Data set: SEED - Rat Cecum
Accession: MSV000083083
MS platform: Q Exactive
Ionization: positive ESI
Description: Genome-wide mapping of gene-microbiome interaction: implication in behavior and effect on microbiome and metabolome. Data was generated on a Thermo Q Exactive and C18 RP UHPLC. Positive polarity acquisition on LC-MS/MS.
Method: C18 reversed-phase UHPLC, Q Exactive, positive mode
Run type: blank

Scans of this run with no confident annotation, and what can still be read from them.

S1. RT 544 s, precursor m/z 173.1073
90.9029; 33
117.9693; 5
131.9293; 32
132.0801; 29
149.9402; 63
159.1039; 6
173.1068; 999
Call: Likely inorganic or metal-containing ion.

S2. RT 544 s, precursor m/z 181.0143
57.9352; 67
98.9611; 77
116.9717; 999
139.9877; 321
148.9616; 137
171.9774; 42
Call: Likely inorganic or metal-containing ion.

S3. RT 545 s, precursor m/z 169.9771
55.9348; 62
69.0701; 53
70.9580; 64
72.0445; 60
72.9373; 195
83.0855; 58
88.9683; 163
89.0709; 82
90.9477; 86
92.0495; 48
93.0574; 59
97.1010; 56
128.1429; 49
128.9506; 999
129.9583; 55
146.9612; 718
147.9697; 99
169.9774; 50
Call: Likely inorganic or metal-containing ion.

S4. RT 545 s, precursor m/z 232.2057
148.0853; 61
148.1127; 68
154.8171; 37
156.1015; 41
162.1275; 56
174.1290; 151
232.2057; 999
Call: The ion is C16H26N+. This scan alone may not settle the call.

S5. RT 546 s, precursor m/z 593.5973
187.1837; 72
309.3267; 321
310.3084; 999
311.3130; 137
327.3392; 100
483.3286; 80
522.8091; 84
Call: The ion is C38H77N2O2+. This scan alone may not settle the call.

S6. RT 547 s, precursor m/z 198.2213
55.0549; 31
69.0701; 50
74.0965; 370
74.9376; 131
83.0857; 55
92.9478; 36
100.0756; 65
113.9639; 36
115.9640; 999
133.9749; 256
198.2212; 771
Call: C13H28N+; most likely C13H27N as [M+H]+. No structure assigned.

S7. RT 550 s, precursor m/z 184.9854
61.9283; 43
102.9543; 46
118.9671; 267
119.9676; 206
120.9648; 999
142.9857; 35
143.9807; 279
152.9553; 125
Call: Likely inorganic or metal-containing ion.

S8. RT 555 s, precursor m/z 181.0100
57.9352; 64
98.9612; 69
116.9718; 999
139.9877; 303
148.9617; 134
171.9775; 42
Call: Likely inorganic or metal-containing ion.

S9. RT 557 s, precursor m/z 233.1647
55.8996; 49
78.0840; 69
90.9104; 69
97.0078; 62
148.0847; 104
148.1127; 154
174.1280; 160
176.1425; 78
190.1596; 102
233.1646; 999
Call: C14H21N2O+; most likely C14H20N2O as [M+H]+. No structure assigned.
Assigned peaks: 233.1646: C14H21N2O+ precursor; 190.1596: C13H20N+ loss of HNCO; 176.1425: C12H18N+ loss of C2H3NO; 174.1280: C12H16N+ loss of C2H5NO; 148.1127: C10H14N+ loss of C4H7NO

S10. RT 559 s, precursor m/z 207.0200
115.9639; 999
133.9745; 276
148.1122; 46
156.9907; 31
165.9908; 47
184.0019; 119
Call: Likely inorganic or metal-containing ion. This scan alone may not settle the call.

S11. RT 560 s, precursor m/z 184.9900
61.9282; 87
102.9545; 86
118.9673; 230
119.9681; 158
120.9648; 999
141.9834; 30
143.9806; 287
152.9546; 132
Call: Likely inorganic or metal-containing ion.

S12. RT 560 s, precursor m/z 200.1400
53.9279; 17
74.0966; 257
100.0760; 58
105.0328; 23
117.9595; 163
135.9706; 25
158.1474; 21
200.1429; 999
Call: No confident formula. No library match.

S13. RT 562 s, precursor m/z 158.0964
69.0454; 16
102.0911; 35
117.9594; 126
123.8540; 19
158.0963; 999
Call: Likely inorganic or metal-containing ion. This scan alone may not settle the call.

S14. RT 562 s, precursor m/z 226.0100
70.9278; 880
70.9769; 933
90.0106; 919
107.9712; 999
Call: Likely inorganic or metal-containing ion.

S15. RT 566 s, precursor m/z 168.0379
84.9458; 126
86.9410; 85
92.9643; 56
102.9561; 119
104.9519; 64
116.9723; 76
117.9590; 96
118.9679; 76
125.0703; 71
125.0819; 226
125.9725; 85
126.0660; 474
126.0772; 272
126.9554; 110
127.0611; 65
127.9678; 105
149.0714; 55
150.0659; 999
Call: Likely inorganic or metal-containing ion. This scan alone may not settle the call.

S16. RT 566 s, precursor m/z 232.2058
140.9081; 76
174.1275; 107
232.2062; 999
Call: C16H26N+; most likely C16H25N as [M+H]+. No structure assigned. This scan alone may not settle the call.
Assigned peaks: 232.2062: C16H26N+ precursor; 174.1275: C12H16N+ loss of C4H10

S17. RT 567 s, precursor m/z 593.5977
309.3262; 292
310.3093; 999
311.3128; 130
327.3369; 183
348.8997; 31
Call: [M+H]+ of C38H76N2O2; probably CCCCCCCCCCCCCCCCCC(=O)NCCNC(=O)CCCCCCCCCCCCCCCCC or a near isomer. Class: Fatty Acyls.
Assigned peaks: 327.3369: C20H43N2O+; 310.3093: C20H40NO+; 309.3262: C20H41N2+
Chance of each structure for C38H76N2O2 [M+H]+: CCCCCCCCCCCCCCCCCC(=O)NCCNC(=O)CCCCCCCCCCCCCCCCC (0.75); none of these (0.25)

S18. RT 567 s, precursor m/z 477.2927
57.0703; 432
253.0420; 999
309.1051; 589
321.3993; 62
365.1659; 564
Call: Tentative composition C28H43FO3P+.
Assigned peaks: 365.1659: C20H27FO3P+ loss of C8H16; 309.1051: C16H19FO3P+ loss of C12H24; 57.0703: C4H9+
Chance of each structure for C28H42FO3P [M+H]+: CC(C)(C)c1ccc(OP(=O)(F)Oc2ccc(C(C)(C)C)cc2C(C)(C)C)c(C(C)(C)C)c1 (0.49); none of these (0.51)

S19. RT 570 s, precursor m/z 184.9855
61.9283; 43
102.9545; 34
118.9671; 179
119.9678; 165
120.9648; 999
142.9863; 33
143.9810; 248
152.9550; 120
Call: Likely inorganic or metal-containing ion.

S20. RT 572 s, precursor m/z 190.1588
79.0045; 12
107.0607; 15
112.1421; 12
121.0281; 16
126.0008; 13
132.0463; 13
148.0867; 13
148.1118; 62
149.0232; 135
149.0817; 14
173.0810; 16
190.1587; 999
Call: The ion is C13H20N+. This scan alone may not settle the call.

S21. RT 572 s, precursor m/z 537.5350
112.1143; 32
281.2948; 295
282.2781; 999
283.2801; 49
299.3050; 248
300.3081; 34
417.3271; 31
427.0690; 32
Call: Tentatively N-[2-(hexadecanoylamino)ethyl]hexadecanamide, CCCCCCCCCCCCCCCC(=O)NCCNC(=O)CCCCCCCCCCCCCCC or a related isomer (C34H68N2O2, [M+H]+). Class: Fatty Acyls.
Assigned peaks: 299.3050: C18H39N2O+; 282.2781: C18H36NO+; 281.2948: C18H37N2+
Chance of each structure for C34H68N2O2 [M+H]+: N-[2-(hexadecanoylamino)ethyl]hexadecanamide, CCCCCCCCCCCCCCCC(=O)NCCNC(=O)CCCCCCCCCCCCCCC (0.68); none of these (0.32)

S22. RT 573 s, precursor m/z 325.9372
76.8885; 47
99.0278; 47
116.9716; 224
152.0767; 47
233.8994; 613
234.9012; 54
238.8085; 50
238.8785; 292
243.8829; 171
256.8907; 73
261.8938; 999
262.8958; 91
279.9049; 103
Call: Likely inorganic or metal-containing ion.

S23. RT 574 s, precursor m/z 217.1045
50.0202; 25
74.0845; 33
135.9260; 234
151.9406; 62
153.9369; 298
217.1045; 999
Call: Likely inorganic or metal-containing ion. This scan alone may not settle the call.

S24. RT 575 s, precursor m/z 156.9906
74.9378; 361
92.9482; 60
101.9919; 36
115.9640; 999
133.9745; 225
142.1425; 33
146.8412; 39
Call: Likely inorganic or metal-containing ion.

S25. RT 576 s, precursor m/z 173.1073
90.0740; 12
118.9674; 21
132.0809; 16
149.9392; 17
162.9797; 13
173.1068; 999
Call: Tentative composition C11H13N2+. This scan alone may not settle the call.
